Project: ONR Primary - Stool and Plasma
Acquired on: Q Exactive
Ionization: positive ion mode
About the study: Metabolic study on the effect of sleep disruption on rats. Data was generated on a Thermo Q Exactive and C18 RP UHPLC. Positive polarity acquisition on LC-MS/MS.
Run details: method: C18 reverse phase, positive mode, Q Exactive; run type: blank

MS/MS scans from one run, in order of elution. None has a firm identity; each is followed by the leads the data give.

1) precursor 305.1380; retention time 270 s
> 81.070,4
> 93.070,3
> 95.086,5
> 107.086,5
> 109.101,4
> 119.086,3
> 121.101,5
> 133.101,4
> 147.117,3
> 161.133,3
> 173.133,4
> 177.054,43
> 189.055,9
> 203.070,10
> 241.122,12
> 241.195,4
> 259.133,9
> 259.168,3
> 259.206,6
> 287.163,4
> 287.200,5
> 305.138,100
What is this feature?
Likely formula C17H20O5 ([M+H]+, ion C17H21O5+).
Peak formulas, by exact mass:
  305.138 precursor
  259.133 C16H19O3+ (loss of CH2O2)
  241.122 C16H17O2+ (loss of CH2O2 + H2O)
  203.070 C12H11O3+
  189.055 C11H9O3+
  177.054 C10H9O3+
  173.133 C13H17+
  161.133 C12H17+
  147.117 C11H15+
  133.101 C10H13+
  121.101 C9H13+
  119.086 C9H11+
  109.101 C8H13+
  107.086 C8H11+
  95.086 C7H11+
  93.070 C7H9+
  81.070 C6H9+
Possible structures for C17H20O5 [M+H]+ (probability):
  CC1(C(=O)O)CCCC2(C)c3ccc(O)c(O)c3C(=O)CC12 (in silico) 7%
  CC1(C(=O)O)CCCC2(C)c3cc(O)c(O)cc3C(=O)CC12 (in silico) 5%
  none of these 88%

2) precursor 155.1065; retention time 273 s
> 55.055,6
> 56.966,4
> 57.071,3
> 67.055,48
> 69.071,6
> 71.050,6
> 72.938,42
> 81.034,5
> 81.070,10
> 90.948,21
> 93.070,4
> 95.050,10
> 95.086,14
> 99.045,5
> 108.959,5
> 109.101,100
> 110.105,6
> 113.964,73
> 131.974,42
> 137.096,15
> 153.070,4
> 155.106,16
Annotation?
Likely formula C9H14O2 ([M+H]+, ion C9H15O2+).

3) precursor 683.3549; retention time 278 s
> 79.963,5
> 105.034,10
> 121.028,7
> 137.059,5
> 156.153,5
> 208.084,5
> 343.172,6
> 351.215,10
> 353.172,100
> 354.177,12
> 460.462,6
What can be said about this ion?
Tentative composition C40H52NaO8+.
Peak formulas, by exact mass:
  353.172 C20H26NaO4+
  351.215 C18H32NaO5+
  137.059 C8H9O2+
  121.028 C7H5O2+
  105.034 C7H5O+

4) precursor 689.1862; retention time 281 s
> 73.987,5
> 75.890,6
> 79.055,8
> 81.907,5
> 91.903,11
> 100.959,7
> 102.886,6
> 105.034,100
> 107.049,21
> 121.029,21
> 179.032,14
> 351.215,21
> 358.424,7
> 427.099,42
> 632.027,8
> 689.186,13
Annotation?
By mass alone: 107.049 C7H7O+, 79.055 C6H7+.

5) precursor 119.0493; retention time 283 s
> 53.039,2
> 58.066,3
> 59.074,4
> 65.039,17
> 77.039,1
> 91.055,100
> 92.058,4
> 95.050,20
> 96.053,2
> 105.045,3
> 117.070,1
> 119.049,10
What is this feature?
Tentative composition C8H7O+. May be an in-source fragment.
Peak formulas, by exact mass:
  119.049 precursor
  91.055 C7H7+ (loss of CO)
  65.039 C5H5+ (loss of C3H2O)

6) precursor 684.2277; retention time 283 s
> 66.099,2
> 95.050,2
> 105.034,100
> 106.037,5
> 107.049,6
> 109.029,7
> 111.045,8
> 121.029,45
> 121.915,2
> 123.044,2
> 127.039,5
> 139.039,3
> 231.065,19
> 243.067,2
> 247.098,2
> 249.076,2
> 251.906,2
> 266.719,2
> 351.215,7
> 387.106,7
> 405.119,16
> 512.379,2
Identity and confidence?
By mass alone: 127.039 C6H7O3+, 111.045 C6H7O2+, 109.029 C6H5O2+, 107.049 C7H7O+.

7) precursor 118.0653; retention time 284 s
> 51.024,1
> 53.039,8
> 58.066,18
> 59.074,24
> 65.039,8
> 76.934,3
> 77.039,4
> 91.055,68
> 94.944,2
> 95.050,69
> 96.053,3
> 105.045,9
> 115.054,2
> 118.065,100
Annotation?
Composition C8H8N+; not identified further.

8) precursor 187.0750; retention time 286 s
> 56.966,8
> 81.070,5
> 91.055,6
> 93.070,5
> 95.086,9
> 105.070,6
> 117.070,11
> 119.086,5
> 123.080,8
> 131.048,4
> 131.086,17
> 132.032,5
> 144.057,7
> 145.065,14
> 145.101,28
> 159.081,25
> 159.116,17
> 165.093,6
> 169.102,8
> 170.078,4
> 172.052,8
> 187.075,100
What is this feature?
Composition C12H11O2+; not identified further.

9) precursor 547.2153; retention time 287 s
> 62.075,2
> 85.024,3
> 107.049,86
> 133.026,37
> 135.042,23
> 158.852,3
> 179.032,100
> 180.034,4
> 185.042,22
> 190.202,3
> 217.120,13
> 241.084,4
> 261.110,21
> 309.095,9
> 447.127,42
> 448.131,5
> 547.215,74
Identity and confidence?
Tentative composition C26H36NaO11+.
Peak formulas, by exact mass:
  547.215 precursor
  447.127 C20H24NaO10+
  309.095 C13H18NaO7+
  261.110 C13H18NaO4+
  217.120 C12H18NaO2+
  185.042 C6H10NaO5+
  179.032 C7H8NaO4+
  135.042 C6H8NaO2+
  133.026 C6H6NaO2+
  107.049 C7H7O+

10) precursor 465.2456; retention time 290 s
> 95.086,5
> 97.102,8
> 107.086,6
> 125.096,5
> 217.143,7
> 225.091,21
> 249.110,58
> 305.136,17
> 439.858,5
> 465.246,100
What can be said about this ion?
Ranked ion formulas (unconfirmed): C23H38NaO8+ (score 0.54, explains 84%). If right, neutral C23H38O8, [M+Na]+. If C23H38NaO8+: fragments: 305.136 C15H22NaO5+, 249.110 C12H18NaO4+, 225.091 C15H13O2+, 217.143 C11H21O4+, 125.096 C8H13O+, 107.086 C8H11+, 97.102 C7H13+, 95.086 C7H11+.

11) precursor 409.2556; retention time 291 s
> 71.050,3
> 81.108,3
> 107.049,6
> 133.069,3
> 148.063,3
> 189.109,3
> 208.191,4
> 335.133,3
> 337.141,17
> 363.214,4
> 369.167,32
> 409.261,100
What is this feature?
Mass differences fit C2H6O to 363.214. By mass alone: 107.049 C7H7O+, 71.050 C4H7O+.

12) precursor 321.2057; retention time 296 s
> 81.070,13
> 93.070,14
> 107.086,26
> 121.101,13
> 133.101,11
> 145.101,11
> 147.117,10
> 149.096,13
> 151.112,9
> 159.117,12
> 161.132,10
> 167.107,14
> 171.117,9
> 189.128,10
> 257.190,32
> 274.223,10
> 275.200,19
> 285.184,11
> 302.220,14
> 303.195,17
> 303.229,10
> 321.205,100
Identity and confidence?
Mass differences fit H2O to 303.195, CH2O2 to 275.200, CH2O2 + H2O to 257.190. By mass alone: 171.117 C13H15+, 161.132 C12H17+, 159.117 C12H15+, 151.112 C10H15O+, 149.096 C10H13O+, 147.117 C11H15+, 145.101 C11H13+, 133.101 C10H13+, 121.101 C9H13+, 107.086 C8H11+, 93.070 C7H9+, 81.070 C6H9+.

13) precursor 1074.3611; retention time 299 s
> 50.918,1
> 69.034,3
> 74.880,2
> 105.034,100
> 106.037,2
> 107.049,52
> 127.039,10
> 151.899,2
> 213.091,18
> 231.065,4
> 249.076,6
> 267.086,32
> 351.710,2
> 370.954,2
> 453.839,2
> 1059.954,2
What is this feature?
By mass alone: 127.039 C6H7O3+, 107.049 C7H7O+.

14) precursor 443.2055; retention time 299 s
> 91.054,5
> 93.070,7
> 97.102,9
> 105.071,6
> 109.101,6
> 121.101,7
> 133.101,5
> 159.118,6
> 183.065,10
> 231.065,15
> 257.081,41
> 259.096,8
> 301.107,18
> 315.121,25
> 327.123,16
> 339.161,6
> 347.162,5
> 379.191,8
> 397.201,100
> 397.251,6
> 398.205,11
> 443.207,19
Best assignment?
Mass differences fit CH2O2 to 397.201. By mass alone: 133.101 C10H13+, 121.101 C9H13+, 109.101 C8H13+, 97.102 C7H13+, 93.070 C7H9+, 91.054 C7H7+.

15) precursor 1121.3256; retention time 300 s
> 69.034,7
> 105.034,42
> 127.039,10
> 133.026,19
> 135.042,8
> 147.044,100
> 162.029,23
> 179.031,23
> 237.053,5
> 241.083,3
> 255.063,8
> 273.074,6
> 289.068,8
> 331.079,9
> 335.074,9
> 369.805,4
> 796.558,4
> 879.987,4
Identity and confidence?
By mass alone: 127.039 C6H7O3+, 69.034 C4H5O+.

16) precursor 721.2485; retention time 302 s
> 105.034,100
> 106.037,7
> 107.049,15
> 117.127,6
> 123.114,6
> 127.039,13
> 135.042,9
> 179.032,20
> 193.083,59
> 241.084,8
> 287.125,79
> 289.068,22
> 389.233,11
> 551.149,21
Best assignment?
Ranked ion formulas (unconfirmed): C37H38N4NaO10+ (score 0.08, explains 96%). By mass alone: 127.039 C6H7O3+, 117.127 C7H17O+, 107.049 C7H7O+.

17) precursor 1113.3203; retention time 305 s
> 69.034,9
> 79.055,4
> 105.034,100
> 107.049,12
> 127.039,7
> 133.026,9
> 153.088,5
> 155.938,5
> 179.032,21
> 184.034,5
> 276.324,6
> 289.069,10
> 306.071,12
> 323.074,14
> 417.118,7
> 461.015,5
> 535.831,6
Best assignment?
By mass alone: 127.039 C6H7O3+, 107.049 C7H7O+.

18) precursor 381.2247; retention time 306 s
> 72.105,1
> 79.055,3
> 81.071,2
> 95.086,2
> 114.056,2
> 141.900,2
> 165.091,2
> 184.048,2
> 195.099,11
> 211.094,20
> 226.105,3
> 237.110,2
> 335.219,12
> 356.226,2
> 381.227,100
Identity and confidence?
Tentative composition C19H34NaO6+.
Peak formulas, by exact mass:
  381.227 precursor
  335.219 C18H32NaO4+ (loss of CH2O2)
  237.110 C11H18NaO4+
  211.094 C9H16NaO4+
  195.099 C9H16NaO3+
  165.091 C10H13O2+
  95.086 C7H11+
  81.071 C6H9+
  79.055 C6H7+

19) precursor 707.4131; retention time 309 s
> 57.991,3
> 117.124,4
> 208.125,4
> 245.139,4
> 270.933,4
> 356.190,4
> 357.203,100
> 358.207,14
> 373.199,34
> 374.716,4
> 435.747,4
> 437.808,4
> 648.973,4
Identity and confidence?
Tentative composition C40H60NaO9+.
Peak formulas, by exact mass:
  373.199 C20H30NaO5+
  357.203 C20H30NaO4+

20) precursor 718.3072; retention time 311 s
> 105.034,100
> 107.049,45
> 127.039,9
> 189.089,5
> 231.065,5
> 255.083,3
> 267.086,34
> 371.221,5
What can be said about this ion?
By mass alone: 127.039 C6H7O3+, 107.049 C7H7O+.

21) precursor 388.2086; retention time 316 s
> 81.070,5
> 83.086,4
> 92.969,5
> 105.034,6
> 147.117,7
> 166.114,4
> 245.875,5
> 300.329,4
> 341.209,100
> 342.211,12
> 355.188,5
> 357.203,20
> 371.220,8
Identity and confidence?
Ranked ion formulas (unconfirmed): C17H30N3O7+ (score 0.08, explains 64%). By mass alone: 147.117 C11H15+, 81.070 C6H9+.

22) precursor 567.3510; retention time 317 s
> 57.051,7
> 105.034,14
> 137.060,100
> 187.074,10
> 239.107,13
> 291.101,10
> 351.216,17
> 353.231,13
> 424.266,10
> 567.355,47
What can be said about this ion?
Ranked ion formulas (unconfirmed): C29H52NaO9+ (score 0.24, explains 85%).
